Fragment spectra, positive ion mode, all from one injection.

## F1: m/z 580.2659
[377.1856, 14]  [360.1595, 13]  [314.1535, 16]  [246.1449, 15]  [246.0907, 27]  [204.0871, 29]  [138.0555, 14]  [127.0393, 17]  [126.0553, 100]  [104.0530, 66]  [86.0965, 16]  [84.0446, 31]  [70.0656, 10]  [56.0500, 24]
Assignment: Neutral losses: C8H13NO5 to 377.1856. Fragments with one fitting formula: 138.0555 C7H8NO2+, 127.0393 C6H7O3+, 126.0553 C6H8NO2+, 86.0965 C5H12N+, 84.0446 C4H6NO+, 70.0656 C4H8N+, 56.0500 C3H6N+. Formula candidates: C32H42N3O3S2+ (93% of fragment height). Eluted at 142 s.

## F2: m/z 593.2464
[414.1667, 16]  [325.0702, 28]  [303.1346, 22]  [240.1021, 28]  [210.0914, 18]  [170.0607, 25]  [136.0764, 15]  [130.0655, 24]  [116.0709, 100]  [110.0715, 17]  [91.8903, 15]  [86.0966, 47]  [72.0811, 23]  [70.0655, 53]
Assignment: Fragments with one fitting formula: 136.0764 C8H10NO+, 130.0655 C9H8N+, 116.0709 C5H10NO2+, 110.0715 C5H8N3+, 86.0966 C5H12N+, 72.0811 C4H10N+, 70.0655 C4H8N+. Eluted at 148 s.

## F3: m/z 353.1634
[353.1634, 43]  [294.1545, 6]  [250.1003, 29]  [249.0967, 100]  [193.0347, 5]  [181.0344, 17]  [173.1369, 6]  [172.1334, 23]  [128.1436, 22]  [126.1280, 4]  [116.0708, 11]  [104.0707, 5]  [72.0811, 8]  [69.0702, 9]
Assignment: Fragments with one fitting formula: 172.1334 C9H18NO2+, 128.1436 C8H18N+, 116.0708 C5H10NO2+, 72.0811 C4H10N+, 69.0702 C5H9+. Eluted at 137 s.

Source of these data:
Sample origin: Homo sapiens
MS platform: Q Exactive
Preparation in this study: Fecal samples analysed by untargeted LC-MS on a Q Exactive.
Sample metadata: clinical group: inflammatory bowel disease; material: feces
Dataset: IBD Stool Samples Metabolomics
